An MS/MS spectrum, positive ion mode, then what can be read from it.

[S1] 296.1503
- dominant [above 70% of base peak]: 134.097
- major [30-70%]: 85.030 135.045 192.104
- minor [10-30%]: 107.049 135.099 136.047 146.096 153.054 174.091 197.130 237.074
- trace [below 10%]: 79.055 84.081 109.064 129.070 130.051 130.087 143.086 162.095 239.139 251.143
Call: Likely formula C15H21NO5 ([M+H]+, ion C15H22NO5+). A better scan would help confirm this. Confidence 0.74. Elutes at 3.0 min.
Annotated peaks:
  m/z 79.055 C6H7+
  m/z 84.081 C5H10N+
  m/z 85.030 C4H5O2+
  m/z 107.049 C7H7O+ (C8H15NO4 lost)
  m/z 129.070 C10H9+ (C5H13NO5 lost)
  m/z 130.051 C5H8NO3+ (C10H14O2 lost)
  m/z 130.087 C6H12NO2+ (C9H10O3 lost)
  m/z 134.097 C9H12N+ (C6H10O5 lost)
  m/z 135.045 C8H7O2+ (C7H15NO3 lost)
  m/z 143.086 C11H11+ (C4H11NO5 lost)
  m/z 153.054 C8H9O3+ (C7H13NO2 lost)
  m/z 174.091 C11H12NO+ (C4H10O4 lost)

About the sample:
Sample origin: Homo sapiens
Mass spectrometer: maXis
Run details: treatment: storage in fridge for 24 hours; material: urine
Dataset: Urine Storage Study 5.16.22
